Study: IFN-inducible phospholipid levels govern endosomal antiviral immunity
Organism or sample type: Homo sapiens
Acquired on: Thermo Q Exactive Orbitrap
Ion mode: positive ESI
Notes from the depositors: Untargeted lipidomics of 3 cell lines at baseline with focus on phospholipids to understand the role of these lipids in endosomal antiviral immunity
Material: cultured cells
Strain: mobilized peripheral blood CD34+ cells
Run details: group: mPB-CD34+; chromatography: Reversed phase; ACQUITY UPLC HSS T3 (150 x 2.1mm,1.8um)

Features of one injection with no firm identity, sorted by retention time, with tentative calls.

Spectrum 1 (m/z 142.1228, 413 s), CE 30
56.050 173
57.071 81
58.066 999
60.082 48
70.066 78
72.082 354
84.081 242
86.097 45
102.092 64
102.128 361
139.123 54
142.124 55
C8H16NO+; most likely C8H15NO as [M+H]+. No structure assigned. Estimated probability 0.80. The spectrum may be mixed.
Fragment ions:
56.050 C3H6N+ loss of C5H10O
57.071 C4H9+ loss of C4H7NO
58.066 C3H8N+ loss of C5H8O
60.082 C3H10N+ loss of C5H6O
70.066 C4H8N+ loss of C4H8O
72.082 C4H10N+ loss of C4H6O
84.081 C5H10N+ loss of C3H6O
86.097 C5H12N+ loss of C3H4O
102.092 C5H12NO+ loss of C3H4
142.124 C8H16NO+ precursor

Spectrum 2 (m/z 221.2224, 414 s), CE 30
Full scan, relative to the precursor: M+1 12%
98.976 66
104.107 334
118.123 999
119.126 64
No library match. No formula scored well. Small ions: 118.123 C6H16NO+, 104.107 C5H14NO+.

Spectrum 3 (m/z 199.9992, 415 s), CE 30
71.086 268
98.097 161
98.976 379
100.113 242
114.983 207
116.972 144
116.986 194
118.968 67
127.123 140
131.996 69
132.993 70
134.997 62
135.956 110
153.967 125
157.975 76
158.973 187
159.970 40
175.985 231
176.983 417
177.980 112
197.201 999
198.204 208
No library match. No formula scored well. The spectrum may be mixed.

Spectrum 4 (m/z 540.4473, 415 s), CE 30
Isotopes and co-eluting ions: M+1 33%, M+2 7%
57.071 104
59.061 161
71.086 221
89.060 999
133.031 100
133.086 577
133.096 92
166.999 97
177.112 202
C28H62NO8+; most likely C28H58O8 as [M+NH4]+. No structure assigned. Class: Organooxygen compounds. Estimated probability 0.89.
Fragment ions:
57.071 C4H9+
71.086 C5H11+
Structure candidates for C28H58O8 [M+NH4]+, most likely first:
CCCCCCCCCCCCCCOCCOCCOCCOCCOCCOCCOCCO: 38%
CCCCCCCCCCCCC(C)OCCOCCOCCOCCOCCOCCOCCO (in silico): 8%
not listed: 54%

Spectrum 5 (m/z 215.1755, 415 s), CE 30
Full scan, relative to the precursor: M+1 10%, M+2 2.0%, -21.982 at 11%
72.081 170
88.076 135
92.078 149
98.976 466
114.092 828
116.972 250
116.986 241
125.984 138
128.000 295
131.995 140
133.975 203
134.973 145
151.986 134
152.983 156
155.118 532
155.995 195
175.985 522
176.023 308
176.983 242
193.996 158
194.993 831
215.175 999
Tentative composition C11H23N2O2+. The call may need more than this one scan. Much of the strong signal is not assigned to this ion.

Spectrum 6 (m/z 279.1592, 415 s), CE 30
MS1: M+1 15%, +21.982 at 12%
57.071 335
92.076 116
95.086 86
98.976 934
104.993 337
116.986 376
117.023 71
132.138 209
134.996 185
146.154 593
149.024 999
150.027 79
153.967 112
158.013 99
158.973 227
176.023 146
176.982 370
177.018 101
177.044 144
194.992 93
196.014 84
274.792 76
Tentatively Dibutyl phthalate, CCCCOC(=O)c1ccccc1C(=O)OCCCC or a related isomer (C16H22O4, [M+H]+). Much of the strong signal is not assigned to this ion.

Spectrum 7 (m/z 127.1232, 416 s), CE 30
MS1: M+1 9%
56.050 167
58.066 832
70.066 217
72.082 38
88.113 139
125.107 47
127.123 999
C7H15N2+; most likely C7H14N2 as [M+H]+. No structure assigned. Estimated probability 0.71.
Fragment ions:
56.050 C3H6N+ loss of C4H9N
58.066 C3H8N+ loss of C4H7N
70.066 C4H8N+ loss of C3H7N
72.082 C4H10N+ loss of C3H5N
88.113 C5H14N+ loss of C2HN
127.123 C7H15N2+ precursor

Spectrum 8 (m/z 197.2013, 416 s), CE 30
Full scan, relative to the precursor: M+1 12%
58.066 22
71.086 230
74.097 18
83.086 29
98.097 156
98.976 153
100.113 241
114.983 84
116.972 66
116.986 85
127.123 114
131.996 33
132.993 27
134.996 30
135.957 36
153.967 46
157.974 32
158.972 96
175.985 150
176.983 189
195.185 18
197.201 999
Tentative composition C12H25N2+. The call may need more than this one scan.

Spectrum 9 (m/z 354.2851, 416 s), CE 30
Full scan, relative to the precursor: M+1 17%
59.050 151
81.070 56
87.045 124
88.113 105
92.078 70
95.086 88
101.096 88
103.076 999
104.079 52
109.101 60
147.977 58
C17H40NO6+; most likely C17H36O6 as [M+NH4]+. No structure assigned. Class: Organooxygen compounds. This scan alone may not settle the call. Estimated probability 0.88.
Fragment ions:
59.050 C3H7O+
81.070 C6H9+
87.045 C4H7O2+
95.086 C7H11+
101.096 C6H13O+
103.076 C5H11O2+
109.101 C8H13+
Structure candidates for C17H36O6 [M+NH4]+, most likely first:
CCCCOCCOCCOCOCCOCCOCCCC: 38%
not listed: 62%

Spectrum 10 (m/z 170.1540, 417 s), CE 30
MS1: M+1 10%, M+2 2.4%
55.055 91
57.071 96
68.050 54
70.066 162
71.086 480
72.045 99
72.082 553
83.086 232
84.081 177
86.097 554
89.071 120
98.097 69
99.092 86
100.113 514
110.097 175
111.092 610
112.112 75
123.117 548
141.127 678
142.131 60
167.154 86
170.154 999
C10H20NO+; most likely C10H19NO as [M+H]+. No structure assigned. Estimated probability 0.84.
Fragment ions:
55.055 C4H7+
57.071 C4H9+
68.050 C4H6N+
70.066 C4H8N+
71.086 C5H11+ loss of C5H9NO
72.045 C3H6NO+ loss of C7H14
72.082 C4H10N+ loss of C6H10O
83.086 C6H11+ loss of C4H9NO
84.081 C5H10N+ loss of C5H10O
86.097 C5H12N+ loss of C5H8O
98.097 C6H12N+ loss of C4H8O
100.113 C6H14N+ loss of C4H6O
110.097 C7H12N+ loss of C3H8O
112.112 C7H14N+ loss of C3H6O
123.117 C9H15+ loss of CH5NO
141.127 C9H17O+ loss of CH3N
170.154 C10H20NO+ precursor

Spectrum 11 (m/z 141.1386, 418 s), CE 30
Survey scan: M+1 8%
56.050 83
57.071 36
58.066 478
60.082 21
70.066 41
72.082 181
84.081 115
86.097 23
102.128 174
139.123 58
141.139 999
C8H17N2+; most likely C8H16N2 as [M+H]+. No structure assigned. Estimated probability 0.72.
Fragment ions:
56.050 C3H6N+ loss of C5H11N
57.071 C4H9+ loss of C4H8N2
58.066 C3H8N+ loss of C5H9N
60.082 C3H10N+ loss of C5H7N
70.066 C4H8N+ loss of C4H9N
72.082 C4H10N+ loss of C4H7N
84.081 C5H10N+ loss of C3H7N
86.097 C5H12N+ loss of C3H5N
102.128 C6H16N+ loss of C2HN
141.139 C8H17N2+ precursor

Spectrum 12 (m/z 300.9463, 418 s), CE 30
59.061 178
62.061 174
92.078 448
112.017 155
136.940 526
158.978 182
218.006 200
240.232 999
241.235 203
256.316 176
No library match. No formula scored well. Small ions: 62.061 C2H8NO+, 59.061 C2H7N2+. The spectrum may be mixed.

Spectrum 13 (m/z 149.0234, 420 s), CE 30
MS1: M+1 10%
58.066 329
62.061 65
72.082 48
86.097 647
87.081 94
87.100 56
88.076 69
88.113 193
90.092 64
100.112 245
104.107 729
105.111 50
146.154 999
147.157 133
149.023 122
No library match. No formula scored well.

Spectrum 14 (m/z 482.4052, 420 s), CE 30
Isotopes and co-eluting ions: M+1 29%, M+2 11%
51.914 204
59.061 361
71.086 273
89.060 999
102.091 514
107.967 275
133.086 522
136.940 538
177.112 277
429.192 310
Tentative composition C25H56NO7+. The call may need more than this one scan. Estimated probability 0.81.
Fragment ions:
71.086 C5H11+

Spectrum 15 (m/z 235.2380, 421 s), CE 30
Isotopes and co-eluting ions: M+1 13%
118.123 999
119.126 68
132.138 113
Tentative composition C12H31N2O2+. The call may need more than this one scan. Estimated probability 0.67.
Fragment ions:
118.123 C6H16NO+
132.138 C7H18NO+

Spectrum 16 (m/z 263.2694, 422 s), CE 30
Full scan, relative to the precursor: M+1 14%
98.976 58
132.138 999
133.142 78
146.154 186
C14H35N2O2+; most likely C7H17NO as [2M+H]+. No structure assigned. Class: Organonitrogen compounds. Another ion of the same compound would help confirm this. Estimated probability 0.73.
Fragment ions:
132.138 C7H18NO+
146.154 C8H20NO+

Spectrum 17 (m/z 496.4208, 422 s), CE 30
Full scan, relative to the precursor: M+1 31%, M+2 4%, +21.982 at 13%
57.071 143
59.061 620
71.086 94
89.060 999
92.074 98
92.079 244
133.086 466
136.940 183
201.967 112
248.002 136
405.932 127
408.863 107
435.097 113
Ion formula C26H58NO7+; adduct and structure open. This scan alone may not settle the call. Much of the strong signal is not assigned to this ion.

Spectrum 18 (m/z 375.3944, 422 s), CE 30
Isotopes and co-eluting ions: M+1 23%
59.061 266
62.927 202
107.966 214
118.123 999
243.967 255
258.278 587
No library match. No formula scored well. Small ions: 118.123 C6H16NO+, 59.061 C2H7N2+.

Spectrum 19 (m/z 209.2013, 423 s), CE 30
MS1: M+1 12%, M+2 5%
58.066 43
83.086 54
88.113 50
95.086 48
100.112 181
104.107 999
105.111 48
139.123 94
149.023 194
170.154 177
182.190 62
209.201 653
Tentative composition C13H25N2+. The call may need more than this one scan. Much of the strong signal is not assigned to this ion.

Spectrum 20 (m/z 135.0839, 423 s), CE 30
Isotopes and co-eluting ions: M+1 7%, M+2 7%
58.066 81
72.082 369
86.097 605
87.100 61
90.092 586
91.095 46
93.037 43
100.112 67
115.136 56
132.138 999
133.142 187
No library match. No formula scored well. Small ions: 72.082 C4H10N+.

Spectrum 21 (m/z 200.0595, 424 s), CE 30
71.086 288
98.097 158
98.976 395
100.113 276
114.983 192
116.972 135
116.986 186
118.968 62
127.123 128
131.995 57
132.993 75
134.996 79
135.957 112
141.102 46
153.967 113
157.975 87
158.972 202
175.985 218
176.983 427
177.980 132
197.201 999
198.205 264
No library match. No formula scored well. Small ions: 71.086 C5H11+. The spectrum may be mixed.

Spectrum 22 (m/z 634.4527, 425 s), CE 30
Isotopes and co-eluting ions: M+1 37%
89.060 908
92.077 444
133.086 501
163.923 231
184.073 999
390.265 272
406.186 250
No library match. No formula scored well. Small ions: 133.086 C6H13O3+, 89.060 C4H9O2+.
